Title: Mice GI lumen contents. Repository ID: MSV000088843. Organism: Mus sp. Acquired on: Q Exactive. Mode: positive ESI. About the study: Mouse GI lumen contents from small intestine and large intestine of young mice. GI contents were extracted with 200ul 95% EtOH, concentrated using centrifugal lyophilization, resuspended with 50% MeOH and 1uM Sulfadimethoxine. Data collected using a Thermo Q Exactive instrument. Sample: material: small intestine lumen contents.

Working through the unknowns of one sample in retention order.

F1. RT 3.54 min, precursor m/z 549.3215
- Mz 107.0856 Int 9 [C8H11+]
- Mz 126.0220 Int 100 [C2H8NO3S+]
- Mz 145.1013 Int 11 [C11H13+]
- Mz 159.1167 Int 12 [C12H15+]
- Mz 171.1169 Int 9 [C13H15+]
- Mz 173.1329 Int 7 [C13H17+]
- Mz 197.1326 Int 17 [C15H17+]
- Mz 199.1482 Int 14 [C15H19+]
- Mz 213.1637 Int 14 [C16H21+]
- Mz 224.0582 Int 8 [C7H14NO5S+]
- Mz 225.1271 Int 8
- Mz 253.1947 Int 22 [C19H25+]
- Mz 307.2417 Int 29
- Mz 335.2368 Int 22
- Mz 460.2505 Int 8 [C26H38NO4S+ loss of H11NO4]
- Mz 478.2615 Int 63 [C26H40NO5S+ loss of H9NO3]
- Mz 479.2643 Int 18
- Mz 496.2726 Int 9 [C26H42NO6S+ loss of 2 H2O + NH3]
ID: Ion C26H49N2O8S+, likely [M+NH4]+ of C26H45NO8S; structure open. Likely class: Steroids and steroid derivatives. (p = 0.72).
Candidates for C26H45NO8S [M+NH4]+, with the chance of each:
  0.11 CC(CC(O)C(=O)NCCS(=O)(=O)O)C1CCC2C3C(O)CC4CC(O)CCC4(C)C3CC(O)C12C
  0.03 CC(CC(O)C(=O)NCCS(=O)(=O)O)C1CC(O)C2C3C(O)CC4CC(O)CCC4(C)C3CCC12C
  0.86 other

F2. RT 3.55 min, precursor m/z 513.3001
- Mz 107.0855 Int 10 [C8H11+]
- Mz 126.0220 Int 100 [C2H8NO3S+]
- Mz 208.0638 Int 43 [C7H14NO4S+]
- Mz 209.1326 Int 9
- Mz 225.1636 Int 9 [C17H21+]
- Mz 227.1427 Int 13 [C16H19O+]
- Mz 235.1481 Int 11
- Mz 253.1585 Int 10
- Mz 255.2102 Int 14 [C19H27+]
- Mz 309.2577 Int 9 [C23H33+]
- Mz 317.2259 Int 21
- Mz 335.2365 Int 63
- Mz 336.2395 Int 23
- Mz 337.2521 Int 11
- Mz 353.2473 Int 22
- Mz 460.2516 Int 17 [C26H38NO4S+ loss of 2 H2O + NH3]
- Mz 478.2622 Int 38 [C26H40NO5S+ loss of H2O + NH3]
- Mz 479.2653 Int 11
ID: Ion formula probably C26H45N2O6S+. Another ion of the same compound would help confirm this. (p = 0.85)

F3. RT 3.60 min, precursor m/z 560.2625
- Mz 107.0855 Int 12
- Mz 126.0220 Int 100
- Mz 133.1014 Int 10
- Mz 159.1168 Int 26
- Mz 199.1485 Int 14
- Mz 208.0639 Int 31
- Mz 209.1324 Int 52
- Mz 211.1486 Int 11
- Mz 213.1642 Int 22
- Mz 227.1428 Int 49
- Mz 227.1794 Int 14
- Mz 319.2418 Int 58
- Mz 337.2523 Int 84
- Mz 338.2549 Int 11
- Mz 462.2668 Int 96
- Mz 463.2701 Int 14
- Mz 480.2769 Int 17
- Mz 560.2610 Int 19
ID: Small ions: 159.1168 C12H15+, 133.1014 C10H13+, 107.0855 C8H11+. No formula scored well. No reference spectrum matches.

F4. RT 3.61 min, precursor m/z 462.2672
- Mz 95.0854 Int 10 [C7H11+]
- Mz 107.0855 Int 11 [C8H11+]
- Mz 126.0220 Int 100 [C2H8NO3S+]
- Mz 133.1013 Int 10 [C10H13+]
- Mz 145.1012 Int 11 [C11H13+]
- Mz 157.1010 Int 10 [C12H13+]
- Mz 159.1167 Int 15 [C12H15+]
- Mz 185.1325 Int 10 [C14H17+]
- Mz 199.1483 Int 16 [C15H19+]
- Mz 208.0638 Int 23 [C7H14NO4S+]
- Mz 209.1326 Int 31 [C16H17+]
- Mz 213.1638 Int 17 [C16H21+]
- Mz 227.1428 Int 26 [C16H19O+]
- Mz 227.1793 Int 11 [C17H23+]
- Mz 319.2417 Int 31 [C24H31+ loss of C2H9NO4S]
- Mz 337.2522 Int 47 [C24H33O+ loss of C2H7NO3S]
- Mz 338.2553 Int 12
- Mz 462.2666 Int 22 [C26H40NO4S+ precursor]
ID: Ion formula probably C26H40NO4S+. May be an in-source fragment. (p = 0.64)

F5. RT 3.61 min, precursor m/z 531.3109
- Mz 107.0854 Int 9 [C8H11+]
- Mz 126.0219 Int 88 [C2H8NO3S+]
- Mz 145.1011 Int 7 [C11H13+]
- Mz 159.1165 Int 17 [C12H15+]
- Mz 185.1324 Int 8 [C14H17+]
- Mz 199.1481 Int 18 [C15H19+]
- Mz 208.0636 Int 26 [C7H14NO4S+]
- Mz 209.1322 Int 37
- Mz 211.1479 Int 8 [C16H19+]
- Mz 213.1635 Int 19 [C16H21+]
- Mz 225.1633 Int 8 [C17H21+]
- Mz 227.1426 Int 37 [C16H19O+]
- Mz 227.1789 Int 16 [C17H23+]
- Mz 241.1945 Int 9 [C18H25+]
- Mz 319.2414 Int 47
- Mz 337.2519 Int 90
- Mz 462.2664 Int 100
- Mz 480.2767 Int 22
ID: Ion formula probably C26H47N2O7S+. This scan alone may not settle the call. (p = 0.73)

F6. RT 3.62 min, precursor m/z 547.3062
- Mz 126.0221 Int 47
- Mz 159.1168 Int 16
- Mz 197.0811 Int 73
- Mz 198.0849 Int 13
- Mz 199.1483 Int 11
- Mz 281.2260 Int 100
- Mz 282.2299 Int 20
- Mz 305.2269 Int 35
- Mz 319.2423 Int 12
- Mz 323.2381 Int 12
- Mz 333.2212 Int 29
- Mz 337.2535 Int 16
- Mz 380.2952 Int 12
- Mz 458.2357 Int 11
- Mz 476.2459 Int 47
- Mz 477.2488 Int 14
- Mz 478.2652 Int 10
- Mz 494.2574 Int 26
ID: Small ions: 159.1168 C12H15+. No formula scored well. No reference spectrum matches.

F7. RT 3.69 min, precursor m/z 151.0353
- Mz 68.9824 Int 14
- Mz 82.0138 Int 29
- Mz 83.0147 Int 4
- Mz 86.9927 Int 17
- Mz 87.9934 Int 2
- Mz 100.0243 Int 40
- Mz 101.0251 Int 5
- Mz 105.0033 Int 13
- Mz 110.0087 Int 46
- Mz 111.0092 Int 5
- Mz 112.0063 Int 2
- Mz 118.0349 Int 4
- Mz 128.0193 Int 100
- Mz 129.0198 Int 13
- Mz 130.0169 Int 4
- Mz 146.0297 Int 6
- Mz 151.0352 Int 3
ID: Reads as magnesium adduct ion (MgC5H7N2O2+). (p = 0.79)

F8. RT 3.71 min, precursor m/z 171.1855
- Mz 72.0810 Int 9 [C4H10N+ loss of C6H13N]
- Mz 86.0964 Int 4 [C5H12N+ loss of C5H11N]
- Mz 88.9525 Int 11
- Mz 89.0709 Int 3
- Mz 100.1120 Int 100 [C6H14N+ loss of C4H9N]
- Mz 101.1154 Int 6
- Mz 113.1074 Int 5 [C6H13N2+ loss of C4H10]
- Mz 128.1434 Int 6 [C8H18N+ loss of C2H5N]
- Mz 130.9666 Int 4
- Mz 142.1465 Int 22
- Mz 148.9771 Int 2
- Mz 171.1855 Int 7 [C10H23N2+ precursor]
ID: Ion C10H23N2+, likely [M+H]+ of C10H22N2; structure open. (p = 0.89).
Candidates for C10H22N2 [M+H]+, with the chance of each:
  0.17 N,N,N',N'-tetraethylethene-1,2-diamine, CCN(C=CN(CC)CC)CC
  0.83 other

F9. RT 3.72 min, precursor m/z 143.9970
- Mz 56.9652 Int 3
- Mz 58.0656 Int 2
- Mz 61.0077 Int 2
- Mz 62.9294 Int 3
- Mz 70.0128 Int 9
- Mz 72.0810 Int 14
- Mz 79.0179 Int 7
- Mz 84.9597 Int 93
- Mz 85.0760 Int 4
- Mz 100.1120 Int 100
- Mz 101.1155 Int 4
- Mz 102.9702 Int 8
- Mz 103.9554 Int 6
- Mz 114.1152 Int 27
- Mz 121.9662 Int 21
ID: Likely inorganic or metal-containing ion. This scan alone may not settle the call. (p = 0.78)

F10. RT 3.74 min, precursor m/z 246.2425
- Mz 57.0703 Int 1 [C4H9+ loss of C10H23NO2]
- Mz 64.9777 Int 1
- Mz 70.0654 Int 3
- Mz 71.0856 Int 1 [C5H11+ loss of C9H21NO2]
- Mz 85.1010 Int 1 [C6H13+ loss of C8H19NO2]
- Mz 88.0757 Int 8
- Mz 90.9764 Int 1
- Mz 102.0911 Int 2
- Mz 106.0862 Int 6
- Mz 124.0870 Int 12
- Mz 125.0906 Int 1
- Mz 165.1736 Int 1
- Mz 200.8800 Int 1
- Mz 205.1339 Int 1
- Mz 222.9534 Int 1
- Mz 228.2323 Int 4 [C14H30NO+ loss of H2O]
- Mz 229.2361 Int 1
- Mz 246.2425 Int 100 [C14H32NO2+ precursor]
ID: The ion is C14H32NO2+. (p = 1.00)

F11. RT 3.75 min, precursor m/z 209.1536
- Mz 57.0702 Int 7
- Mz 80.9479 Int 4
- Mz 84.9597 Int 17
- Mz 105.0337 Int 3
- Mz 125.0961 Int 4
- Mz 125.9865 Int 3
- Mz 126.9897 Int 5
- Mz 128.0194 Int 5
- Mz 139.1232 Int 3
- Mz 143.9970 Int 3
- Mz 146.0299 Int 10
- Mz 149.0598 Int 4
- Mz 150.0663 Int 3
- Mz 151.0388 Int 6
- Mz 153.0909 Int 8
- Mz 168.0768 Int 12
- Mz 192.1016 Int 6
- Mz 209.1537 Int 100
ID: The ion is C13H21O2+. This scan alone may not settle the call.

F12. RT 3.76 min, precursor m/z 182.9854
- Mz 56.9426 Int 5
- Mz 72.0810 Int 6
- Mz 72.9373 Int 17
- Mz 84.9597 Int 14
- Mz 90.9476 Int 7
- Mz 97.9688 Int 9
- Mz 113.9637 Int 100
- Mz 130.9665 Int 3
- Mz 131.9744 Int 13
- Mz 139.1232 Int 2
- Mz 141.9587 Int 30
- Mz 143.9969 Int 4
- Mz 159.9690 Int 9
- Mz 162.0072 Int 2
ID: Likely inorganic or metal-containing ion. (p = 0.80)

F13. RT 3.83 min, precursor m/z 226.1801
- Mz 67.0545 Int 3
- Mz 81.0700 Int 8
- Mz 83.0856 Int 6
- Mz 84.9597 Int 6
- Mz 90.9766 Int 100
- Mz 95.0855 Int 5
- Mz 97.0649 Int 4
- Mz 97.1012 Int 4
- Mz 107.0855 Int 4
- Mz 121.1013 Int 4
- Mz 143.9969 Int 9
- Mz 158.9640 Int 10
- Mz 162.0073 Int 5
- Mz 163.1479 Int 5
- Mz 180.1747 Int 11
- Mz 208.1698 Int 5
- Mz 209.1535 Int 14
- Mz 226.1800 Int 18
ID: Ion formula probably C13H24NO2+. Some main peaks are unassigned, so the spectrum may be mixed.

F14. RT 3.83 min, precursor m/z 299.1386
- Mz 55.0139 Int 3
- Mz 80.8720 Int 3
- Mz 89.0596 Int 6
- Mz 90.9765 Int 4
- Mz 91.9671 Int 3
- Mz 111.0058 Int 4
- Mz 123.0809 Int 4 [C8H11O+ loss of C9H8N2O2]
- Mz 123.1170 Int 4 [C9H15+ loss of C8H4N2O3]
- Mz 133.0860 Int 5
- Mz 163.1581 Int 3
- Mz 173.8877 Int 4
- Mz 211.1232 Int 6 [C14H15N2+ loss of C3H4O3]
- Mz 221.8307 Int 4
- Mz 232.2019 Int 3
- Mz 271.1439 Int 24 [C16H19N2O2+ loss of CO]
- Mz 299.1385 Int 100 [C17H19N2O3+ precursor]
ID: Ion formula probably C17H19N2O3+. (p = 0.82)

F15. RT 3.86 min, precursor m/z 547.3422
- Mz 95.0854 Int 12 [C7H11+]
- Mz 126.0221 Int 100 [C2H8NO3S+]
- Mz 145.1014 Int 25 [C11H13+]
- Mz 147.1167 Int 10 [C11H15+]
- Mz 159.1170 Int 14 [C12H15+]
- Mz 161.1329 Int 8 [C12H17+]
- Mz 171.1165 Int 9 [C13H15+]
- Mz 213.1640 Int 13 [C16H21+]
- Mz 222.0791 Int 13 [C8H16NO4S+]
- Mz 223.1481 Int 17
- Mz 227.1793 Int 13 [C17H23+]
- Mz 241.1586 Int 16 [C17H21O+]
- Mz 351.2684 Int 26
- Mz 379.2990 Int 8 [C19H43N2O3S+ loss of C8H8O4]
- Mz 397.3091 Int 8
- Mz 476.2825 Int 58 [C27H42NO4S+ loss of H9NO3]
- Mz 477.2857 Int 18
- Mz 494.2928 Int 13 [C27H44NO5S+ loss of 2 H2O + NH3]
ID: Ion C27H51N2O7S+, likely [M+NH4]+ of C27H47NO7S; structure open. (p = 0.86).
Candidates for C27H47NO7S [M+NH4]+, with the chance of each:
  0.12 CC(CCCC(=O)NCCS(=O)(=O)O)C1CCC2C3C(O)CC4CC(O)CCC4(C)C3CC(O)C12C (in silico)
  0.88 other

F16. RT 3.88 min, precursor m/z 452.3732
- Mz 81.0699 Int 15 [C6H9+]
- Mz 109.1012 Int 25 [C8H13+]
- Mz 145.1012 Int 22 [C11H13+]
- Mz 147.1166 Int 10 [C11H15+]
- Mz 159.1167 Int 20 [C12H15+]
- Mz 171.1171 Int 10 [C13H15+]
- Mz 173.1326 Int 11 [C13H17+]
- Mz 213.1635 Int 15 [C16H21+]
- Mz 241.1944 Int 12 [C18H25+]
- Mz 253.1950 Int 10
- Mz 255.2106 Int 16
- Mz 363.3040 Int 18 [C27H39+ loss of H11NO4]
- Mz 381.3149 Int 100 [C27H41O+ loss of H9NO3]
- Mz 382.3181 Int 24
- Mz 399.3253 Int 59 [C27H43O2+ loss of 2 H2O + NH3]
- Mz 400.3288 Int 24
- Mz 417.3363 Int 28 [C27H45O3+ loss of H2O + NH3]
- Mz 418.3394 Int 11
ID: Ion C27H50NO4+, likely [M+NH4]+ of C27H46O4; structure open. (p = 0.94).
Candidates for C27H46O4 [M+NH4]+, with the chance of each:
  0.12 3alpha,7alpha,12alpha-trihydroxy-5beta-cholestan-26-al, CC(C=O)CCCC(C)C1CCC2C3C(O)CC4CC(O)CCC4(C)C3CC(O)C12C
  0.04 5-Cholestene-3beta,7alpha,12alpha,25-tetrol, CC(CCCC(C)(C)O)C1CCC2C3C(O)C=C4CC(O)CCC4(C)C3CC(O)C12C
  0.03 CC(CCC(O)C(C)(C)O)C1CCC2C3C(O)CC4CC(=O)CCC4(C)C3CCC12C
  0.81 other

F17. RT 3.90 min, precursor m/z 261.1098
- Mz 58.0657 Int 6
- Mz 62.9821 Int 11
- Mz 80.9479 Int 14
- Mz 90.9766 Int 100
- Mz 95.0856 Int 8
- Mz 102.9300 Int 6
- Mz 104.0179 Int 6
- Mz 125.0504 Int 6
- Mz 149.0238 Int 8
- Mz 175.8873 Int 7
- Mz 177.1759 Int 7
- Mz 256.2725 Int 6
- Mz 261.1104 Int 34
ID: Likely inorganic or metal-containing ion. (p = 0.80)

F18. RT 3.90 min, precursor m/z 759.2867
- Mz 81.9406 Int 8
- Mz 98.9286 Int 6
- Mz 160.9082 Int 6
- Mz 165.9215 Int 7
- Mz 184.0736 Int 12
- Mz 297.1232 Int 100 [C17H17N2O3+]
- Mz 298.1267 Int 17
- Mz 299.1383 Int 11 [C17H19N2O3+]
- Mz 311.1201 Int 7 [C9H19N4O8+]
- Mz 435.1314 Int 8
- Mz 511.7967 Int 7
- Mz 548.7440 Int 8
- Mz 583.2560 Int 9 [C33H35N4O6+ loss of C6H8O6]
- Mz 726.4164 Int 7
- Mz 751.6512 Int 7
ID: Ion C39H43N4O12+, likely [M+H]+ of C39H42N4O12; structure open. Likely class: Tetrapyrroles and derivatives. This scan alone may not settle the call. (p = 0.82)

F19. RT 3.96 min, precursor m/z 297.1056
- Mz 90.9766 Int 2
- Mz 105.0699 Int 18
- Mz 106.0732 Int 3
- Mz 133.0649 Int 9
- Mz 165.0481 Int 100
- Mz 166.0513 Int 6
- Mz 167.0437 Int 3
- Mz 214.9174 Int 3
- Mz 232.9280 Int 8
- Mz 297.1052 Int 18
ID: Small ions: 105.0699 C8H9+. Candidate ion formulas, none certain: C17H17N2OS+ (47% of fragment height). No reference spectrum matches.

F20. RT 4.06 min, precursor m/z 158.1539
- Mz 55.9348 Int 2
- Mz 57.0703 Int 9 [C4H9+ loss of C5H11NO]
- Mz 70.0654 Int 2 [C4H8N+ loss of C5H12O]
- Mz 72.0810 Int 5 [C4H10N+ loss of C5H10O]
- Mz 72.9373 Int 2
- Mz 90.9475 Int 1
- Mz 90.9766 Int 16
- Mz 98.0963 Int 2 [C6H12N+ loss of C3H8O]
- Mz 102.0913 Int 35 [C5H12NO+ loss of C4H8]
- Mz 103.0946 Int 2
- Mz 106.9919 Int 5
- Mz 113.9637 Int 5
- Mz 116.1069 Int 2 [C6H14NO+ loss of C3H6]
- Mz 125.0025 Int 3
- Mz 128.9509 Int 4
- Mz 131.9743 Int 2
- Mz 135.9456 Int 1
- Mz 158.1539 Int 100 [C9H20NO+ precursor]
ID: Ion C9H20NO+, likely [M+H]+ of C9H19NO; structure open. (p = 0.89).
Candidates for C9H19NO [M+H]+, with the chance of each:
  0.11 N-(2-methylpropyl)pentanamide, CCCCC(=O)NCC(C)C
  0.08 3-methyl-N-(2-methylpropyl)butanamide, CC(C)CNC(=O)CC(C)C
  0.04 N,N-dibutylformamide, CCCCN(C=O)CCCC
  0.77 other

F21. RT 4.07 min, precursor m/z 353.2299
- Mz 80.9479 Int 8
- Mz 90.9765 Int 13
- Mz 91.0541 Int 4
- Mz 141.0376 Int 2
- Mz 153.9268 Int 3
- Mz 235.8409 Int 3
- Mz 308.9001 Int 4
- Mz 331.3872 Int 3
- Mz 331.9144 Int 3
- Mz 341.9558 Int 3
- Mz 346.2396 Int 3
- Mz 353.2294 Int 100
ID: Ion formula probably C18H34NaO5+. This scan alone may not settle the call.

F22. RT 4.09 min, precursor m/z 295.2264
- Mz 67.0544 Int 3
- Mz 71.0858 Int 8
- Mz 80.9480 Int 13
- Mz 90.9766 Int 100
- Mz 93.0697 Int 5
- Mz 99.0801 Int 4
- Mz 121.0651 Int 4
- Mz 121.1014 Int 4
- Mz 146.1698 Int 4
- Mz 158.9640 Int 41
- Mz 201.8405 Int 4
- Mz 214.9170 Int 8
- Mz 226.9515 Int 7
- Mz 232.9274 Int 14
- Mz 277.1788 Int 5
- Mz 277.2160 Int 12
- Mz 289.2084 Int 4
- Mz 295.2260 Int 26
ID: The ion is C18H31O3+. This scan alone may not settle the call. Some main peaks are unassigned, so the spectrum may be mixed.

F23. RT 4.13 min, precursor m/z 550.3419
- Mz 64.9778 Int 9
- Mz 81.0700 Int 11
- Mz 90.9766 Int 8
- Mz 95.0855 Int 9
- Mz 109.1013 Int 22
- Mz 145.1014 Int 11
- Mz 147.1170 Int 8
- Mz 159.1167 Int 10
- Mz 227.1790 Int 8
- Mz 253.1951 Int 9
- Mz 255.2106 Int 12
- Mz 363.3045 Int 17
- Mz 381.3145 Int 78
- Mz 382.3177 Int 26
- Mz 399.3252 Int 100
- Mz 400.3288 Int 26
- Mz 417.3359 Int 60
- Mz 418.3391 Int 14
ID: Ion C27H52NO8S+, likely [M+NH4]+ of C27H48O8S; structure open.

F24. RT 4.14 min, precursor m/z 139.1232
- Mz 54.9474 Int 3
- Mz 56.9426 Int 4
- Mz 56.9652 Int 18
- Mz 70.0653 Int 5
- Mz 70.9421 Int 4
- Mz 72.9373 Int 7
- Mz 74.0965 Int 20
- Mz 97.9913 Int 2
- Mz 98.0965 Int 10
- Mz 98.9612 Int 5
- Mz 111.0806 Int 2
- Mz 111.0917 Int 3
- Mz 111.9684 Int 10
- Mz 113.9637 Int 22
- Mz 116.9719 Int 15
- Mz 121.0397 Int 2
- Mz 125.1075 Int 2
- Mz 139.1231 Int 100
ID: Ion formula probably C8H15N2+. This spectrum alone may not be enough to confirm it.

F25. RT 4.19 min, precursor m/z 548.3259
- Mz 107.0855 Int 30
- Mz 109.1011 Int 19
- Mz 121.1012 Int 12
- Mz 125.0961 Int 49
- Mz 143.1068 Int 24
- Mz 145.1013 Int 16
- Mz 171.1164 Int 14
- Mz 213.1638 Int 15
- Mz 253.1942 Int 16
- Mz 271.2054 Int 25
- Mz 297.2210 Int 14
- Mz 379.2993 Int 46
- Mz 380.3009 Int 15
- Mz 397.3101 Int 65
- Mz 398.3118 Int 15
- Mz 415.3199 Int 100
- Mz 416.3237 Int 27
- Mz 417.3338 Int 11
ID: Ion formula probably C27H50NO8S+. This scan alone may not settle the call.
